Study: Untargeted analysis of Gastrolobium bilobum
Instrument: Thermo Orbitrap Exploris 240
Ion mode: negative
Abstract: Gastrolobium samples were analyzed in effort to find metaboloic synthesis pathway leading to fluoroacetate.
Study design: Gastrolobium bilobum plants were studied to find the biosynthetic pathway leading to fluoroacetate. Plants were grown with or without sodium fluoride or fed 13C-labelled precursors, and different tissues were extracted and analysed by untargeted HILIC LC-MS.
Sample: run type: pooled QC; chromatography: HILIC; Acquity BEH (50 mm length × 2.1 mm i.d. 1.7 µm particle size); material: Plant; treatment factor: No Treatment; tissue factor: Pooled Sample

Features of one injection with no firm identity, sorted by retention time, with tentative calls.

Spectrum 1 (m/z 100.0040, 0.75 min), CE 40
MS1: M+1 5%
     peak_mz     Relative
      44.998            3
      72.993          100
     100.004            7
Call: Likely formula C3H3NO3 ([M-H]-, ion C3H2NO3-).
Fragment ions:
  100.004 precursor
  72.993 C2HO3- (loss of HCN)

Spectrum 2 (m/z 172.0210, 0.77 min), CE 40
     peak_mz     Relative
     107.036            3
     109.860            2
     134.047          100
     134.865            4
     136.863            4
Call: Best ion formula, uncertain: C5H5ClN5-. The selected precursor is its M+2 isotope peak.

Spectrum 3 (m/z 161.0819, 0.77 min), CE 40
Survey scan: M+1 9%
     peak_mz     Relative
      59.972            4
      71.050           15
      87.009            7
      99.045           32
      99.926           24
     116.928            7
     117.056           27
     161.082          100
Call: Likely formula C7H14O4 ([M-H]-, ion C7H13O4-).
Fragment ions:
  161.082 precursor
  117.056 C5H9O3- (loss of C2H4O)
  99.045 C5H7O2- (loss of C2H6O2)
  87.009 C3H3O3- (loss of C4H10O)
  71.050 C4H7O- (loss of C3H6O3)
Structure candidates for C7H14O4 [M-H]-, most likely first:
  CC(O)C(C)C(C)(O)C(=O)O (in silico): 0.12
  Trachelanthic acid, CC(C)C(O)(C(=O)O)C(C)O: 0.12
  2-hydroxy-2-(1-hydroxyethyl)pentanoic acid, CCCC(O)(C(=O)O)C(C)O: 0.05
  something else: 0.71

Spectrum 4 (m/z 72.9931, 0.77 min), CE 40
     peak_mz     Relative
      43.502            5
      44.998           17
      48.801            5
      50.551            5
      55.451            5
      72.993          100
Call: Ion formula C2HO3-; adduct and structure open. May be an in-source fragment.

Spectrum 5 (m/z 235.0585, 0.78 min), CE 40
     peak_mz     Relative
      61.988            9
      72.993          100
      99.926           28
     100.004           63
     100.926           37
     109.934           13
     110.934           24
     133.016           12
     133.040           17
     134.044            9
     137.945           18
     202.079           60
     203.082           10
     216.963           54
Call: No annotation. The spectrum may be mixed.

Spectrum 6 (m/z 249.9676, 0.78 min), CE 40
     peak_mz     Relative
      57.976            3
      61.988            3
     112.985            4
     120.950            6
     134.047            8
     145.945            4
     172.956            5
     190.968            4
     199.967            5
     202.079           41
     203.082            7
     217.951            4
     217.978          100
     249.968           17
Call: Likely inorganic or metal-containing ion.

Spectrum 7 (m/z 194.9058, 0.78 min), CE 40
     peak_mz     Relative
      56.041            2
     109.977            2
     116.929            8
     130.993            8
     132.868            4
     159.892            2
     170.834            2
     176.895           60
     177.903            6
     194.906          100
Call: Likely inorganic or metal-containing ion.

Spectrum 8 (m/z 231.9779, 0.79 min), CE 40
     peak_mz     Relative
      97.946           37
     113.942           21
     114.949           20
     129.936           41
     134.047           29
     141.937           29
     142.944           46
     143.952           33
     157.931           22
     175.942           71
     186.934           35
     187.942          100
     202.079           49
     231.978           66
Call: Likely inorganic or metal-containing ion. The spectrum may be mixed.

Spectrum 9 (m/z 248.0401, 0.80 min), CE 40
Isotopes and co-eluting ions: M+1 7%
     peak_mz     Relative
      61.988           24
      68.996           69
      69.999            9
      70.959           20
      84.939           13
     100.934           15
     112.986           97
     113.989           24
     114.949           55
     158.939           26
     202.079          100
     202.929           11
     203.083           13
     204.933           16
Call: Ion formula C7H7N5NaO4-; adduct and structure open. This ion alone may not settle the call. Some main peaks are unassigned, so the spectrum may be mixed.

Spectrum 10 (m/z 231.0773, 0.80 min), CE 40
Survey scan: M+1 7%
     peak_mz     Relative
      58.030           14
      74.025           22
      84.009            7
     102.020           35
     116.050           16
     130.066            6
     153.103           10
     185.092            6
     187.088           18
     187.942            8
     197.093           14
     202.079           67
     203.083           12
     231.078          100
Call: Precursor loses CO2 to 187.088.

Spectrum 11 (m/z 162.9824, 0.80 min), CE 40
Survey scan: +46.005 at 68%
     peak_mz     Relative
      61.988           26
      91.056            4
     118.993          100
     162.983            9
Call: Best ion formula, uncertain: C3F5O2-.
Fragment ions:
  162.983 precursor
  118.993 C2F5- (loss of CO2)

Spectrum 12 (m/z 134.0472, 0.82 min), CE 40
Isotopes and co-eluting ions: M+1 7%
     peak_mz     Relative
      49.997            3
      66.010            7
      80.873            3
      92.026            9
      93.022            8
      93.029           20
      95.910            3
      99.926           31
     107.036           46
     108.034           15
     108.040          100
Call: Likely formula C5H5N5 ([M-H]-, ion C5H4N5-). Some main peaks are unassigned, so the spectrum may be mixed.

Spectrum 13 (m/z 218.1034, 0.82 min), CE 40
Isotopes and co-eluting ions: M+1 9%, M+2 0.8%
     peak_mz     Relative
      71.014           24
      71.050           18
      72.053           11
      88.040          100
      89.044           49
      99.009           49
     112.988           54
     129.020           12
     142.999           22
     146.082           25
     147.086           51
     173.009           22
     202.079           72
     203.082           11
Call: Tentatively pantothenic acid, CC(C)(CO)C(O)C(=O)NCCC(=O)O (C9H17NO5, [M-H]-).
Fragment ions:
  146.082 C6H12NO3- (loss of C3H4O2)
  129.020 C5H5O4- (loss of C4H11NO)
  112.988 C4HO4- (loss of C5H15NO)
  99.009 C4H3O3- (loss of C5H13NO2)
  88.040 C3H6NO2- (loss of C6H10O3)
  71.050 C4H7O- (loss of C5H9NO4)
  71.014 C3H3O2- (loss of C6H13NO3)
Structure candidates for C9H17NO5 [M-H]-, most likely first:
  pantothenic acid, CC(C)(CO)C(O)C(=O)NCCC(=O)O: 0.50
  3-[(3,5-dihydroxy-3-methylpentanoyl)amino]propanoic acid, CC(O)(CCO)CC(=O)NCCC(=O)O: 0.04
  something else: 0.46

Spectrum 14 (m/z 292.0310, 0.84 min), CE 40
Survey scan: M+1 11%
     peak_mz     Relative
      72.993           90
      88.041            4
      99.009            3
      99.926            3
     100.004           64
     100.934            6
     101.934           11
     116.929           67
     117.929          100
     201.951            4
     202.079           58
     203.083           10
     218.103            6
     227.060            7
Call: Not annotated.

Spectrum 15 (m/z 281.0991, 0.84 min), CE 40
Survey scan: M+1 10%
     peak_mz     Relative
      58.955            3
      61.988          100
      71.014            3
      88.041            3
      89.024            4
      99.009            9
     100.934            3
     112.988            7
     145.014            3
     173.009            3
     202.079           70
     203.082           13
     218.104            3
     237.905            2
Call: Best ion formula, uncertain: C9H17N2O8-.
Fragment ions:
  112.988 C4HO4- (loss of C5H16N2O4)
  99.009 C4H3O3- (loss of C5H14N2O5)
  89.024 C3H5O3- (loss of C6H12N2O5)

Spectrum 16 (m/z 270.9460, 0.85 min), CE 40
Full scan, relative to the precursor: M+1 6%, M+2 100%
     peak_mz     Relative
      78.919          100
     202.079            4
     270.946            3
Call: Best ion formula, uncertain: C6H8BrO7-.
Fragment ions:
  270.946 precursor
  78.919 Br- (loss of C6H8O7)

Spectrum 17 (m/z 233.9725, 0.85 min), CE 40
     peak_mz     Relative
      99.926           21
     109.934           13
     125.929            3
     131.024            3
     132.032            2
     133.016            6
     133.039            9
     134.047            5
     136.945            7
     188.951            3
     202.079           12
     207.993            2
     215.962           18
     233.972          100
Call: Likely inorganic or metal-containing ion.

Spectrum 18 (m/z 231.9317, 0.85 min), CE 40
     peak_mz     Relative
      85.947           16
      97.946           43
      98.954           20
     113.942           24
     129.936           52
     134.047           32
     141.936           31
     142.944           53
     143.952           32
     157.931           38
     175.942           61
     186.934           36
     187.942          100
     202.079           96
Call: Likely inorganic or metal-containing ion.

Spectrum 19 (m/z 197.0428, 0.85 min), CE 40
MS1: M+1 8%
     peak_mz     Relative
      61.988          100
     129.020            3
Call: Likely inorganic or metal-containing ion.

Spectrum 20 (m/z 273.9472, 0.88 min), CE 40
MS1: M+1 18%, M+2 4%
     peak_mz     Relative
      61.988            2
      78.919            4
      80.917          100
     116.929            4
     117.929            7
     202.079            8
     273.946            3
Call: Likely inorganic or metal-containing ion.

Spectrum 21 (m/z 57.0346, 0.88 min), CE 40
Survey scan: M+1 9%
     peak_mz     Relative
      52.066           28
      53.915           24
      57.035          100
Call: Ion formula C3H5O-; adduct and structure open. May be an in-source fragment.

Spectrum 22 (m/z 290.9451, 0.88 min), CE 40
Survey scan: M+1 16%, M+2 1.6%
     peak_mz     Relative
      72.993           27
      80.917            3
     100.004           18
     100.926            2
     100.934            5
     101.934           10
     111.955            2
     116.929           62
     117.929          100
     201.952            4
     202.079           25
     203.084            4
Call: Likely inorganic or metal-containing ion.

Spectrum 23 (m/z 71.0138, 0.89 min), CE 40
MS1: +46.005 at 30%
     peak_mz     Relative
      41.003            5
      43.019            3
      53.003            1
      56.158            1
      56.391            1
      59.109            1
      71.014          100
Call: Likely formula C3H4O2 ([M-H]-, ion C3H3O2-).
Fragment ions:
  71.014 precursor
  53.003 C3HO- (loss of H2O)
  43.019 C2H3O- (loss of CO)
  41.003 C2HO- (loss of CH2O)
Structure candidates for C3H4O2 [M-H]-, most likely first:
  Acrylic acid, C=CC(=O)O: 0.14
  3-methyloxiren-2-ol, CC1=C(O)O1: 0.11
  cycloprop-2-ene-1,2-diol, OC1=CC1O: 0.11
  2-Hydroxyprop-2-enal, C=C(O)C=O: 0.05
  something else: 0.59

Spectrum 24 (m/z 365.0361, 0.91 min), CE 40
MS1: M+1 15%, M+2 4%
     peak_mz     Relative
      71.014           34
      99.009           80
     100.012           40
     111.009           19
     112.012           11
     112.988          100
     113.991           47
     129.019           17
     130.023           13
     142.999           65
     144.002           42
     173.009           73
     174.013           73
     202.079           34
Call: Best ion formula, uncertain: C12H13O13-. This ion alone may not settle the call.
Fragment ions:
  173.009 C6H5O6- (loss of C6H8O7)
  142.999 C5H3O5-
  129.019 C5H5O4-
  112.988 C4HO4-
  111.009 C5H3O3-
  99.009 C4H3O3-
  71.014 C3H3O2-

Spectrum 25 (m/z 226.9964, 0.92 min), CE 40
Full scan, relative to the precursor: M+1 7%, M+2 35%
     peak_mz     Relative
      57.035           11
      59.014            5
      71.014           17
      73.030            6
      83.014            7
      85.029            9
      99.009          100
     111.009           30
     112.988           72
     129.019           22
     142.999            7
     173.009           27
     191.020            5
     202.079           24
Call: Likely formula C6H9ClO7 ([M-H]-, ion C6H8ClO7-).
Fragment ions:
  191.020 C6H7O7- (loss of HCl)
  173.009 C6H5O6- (loss of H3ClO)
  142.999 C5H3O5- (loss of CH5ClO2)
  129.019 C5H5O4- (loss of CH3ClO3)
  112.988 C4HO4- (loss of C2H7ClO3)
  111.009 C5H3O3- (loss of CH5ClO4)
  99.009 C4H3O3- (loss of C2H5ClO4)
  85.029 C4H5O2- (loss of C2H3ClO5)
  83.014 C4H3O2- (loss of C2H5ClO5)
  73.030 C3H5O2- (loss of C3H3ClO5)
  71.014 C3H3O2- (loss of C3H5ClO5)
  59.014 C2H3O2- (loss of C4H5ClO5)
  57.035 C3H5O- (loss of C3H3ClO6)
Structure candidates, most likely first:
  O=C1OC(C(O)CO)C2(O)OC12O as [M+Cl]-: 0.08
  5-[(1S)-1,2-dihydroxyethyl]-4-hydroperoxyoxolane-2,3-dione, O=C1OC(C(O)CO)C(OO)C1=O as [M+Cl]-: 0.07
  5-[(1S)-1,2-dihydroxyethyl]-3,3-dihydroxyoxolane-2,4-dione, O=C1OC(C(O)CO)C(=O)C1(O)O as [M+Cl]-: 0.06
  O=C(O)C(O)C(O)C(Cl)C(O)C(=O)O as [M-H]- (in silico): 0.04
  something else: 0.75

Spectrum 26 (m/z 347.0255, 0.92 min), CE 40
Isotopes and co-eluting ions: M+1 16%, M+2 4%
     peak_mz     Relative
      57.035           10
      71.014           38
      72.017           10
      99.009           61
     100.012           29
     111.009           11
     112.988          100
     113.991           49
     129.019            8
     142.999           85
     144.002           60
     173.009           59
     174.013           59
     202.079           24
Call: Best ion formula, uncertain: C12H11O12-.
Fragment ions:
  173.009 C6H5O6- (loss of C6H6O6)
  142.999 C5H3O5-
  129.019 C5H5O4-
  112.988 C4HO4-
  111.009 C5H3O3-
  99.009 C4H3O3-
  71.014 C3H3O2-
  57.035 C3H5O-

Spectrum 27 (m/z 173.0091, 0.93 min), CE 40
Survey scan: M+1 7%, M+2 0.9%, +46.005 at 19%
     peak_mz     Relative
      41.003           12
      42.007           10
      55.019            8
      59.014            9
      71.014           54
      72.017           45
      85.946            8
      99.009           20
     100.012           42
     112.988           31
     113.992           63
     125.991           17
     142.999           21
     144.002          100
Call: Ion formula C6H5O6-; adduct and structure open. Some main peaks are unassigned, so the spectrum may be mixed.

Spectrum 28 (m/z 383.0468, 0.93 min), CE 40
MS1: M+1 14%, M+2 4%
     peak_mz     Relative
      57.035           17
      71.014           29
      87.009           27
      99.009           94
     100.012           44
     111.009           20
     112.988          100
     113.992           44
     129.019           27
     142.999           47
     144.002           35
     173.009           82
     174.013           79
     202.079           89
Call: Best ion formula, uncertain: C12H15O14-. This scan alone may not settle the call.
Fragment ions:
  173.009 C6H5O6-
  142.999 C5H3O5-
  129.019 C5H5O4-
  112.988 C4HO4-
  111.009 C5H3O3-
  99.009 C4H3O3-
  87.009 C3H3O3-
  71.014 C3H3O2-
  57.035 C3H5O-
Structure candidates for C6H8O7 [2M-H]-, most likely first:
  5-[(1S)-1,2-dihydroxyethyl]-3,4,5-trihydroxyfuran-2-one, O=C1OC(O)(C(O)CO)C(O)=C1O: 0.14
  5-[(1S)-1,2-dihydroxyethyl]-3,3-dihydroxyoxolane-2,4-dione, O=C1OC(C(O)CO)C(=O)C1(O)O: 0.11
  1-(hydroxymethyl)ethane-1,1,2-tricarboxylic acid, O=C(O)CC(CO)(C(=O)O)C(=O)O: 0.03
  something else: 0.72

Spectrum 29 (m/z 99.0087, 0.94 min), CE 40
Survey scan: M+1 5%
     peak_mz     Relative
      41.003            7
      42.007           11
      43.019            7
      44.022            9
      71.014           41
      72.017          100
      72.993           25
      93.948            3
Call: Ion formula C4H3O3-; adduct and structure open. Some main peaks are unassigned, so the spectrum may be mixed.
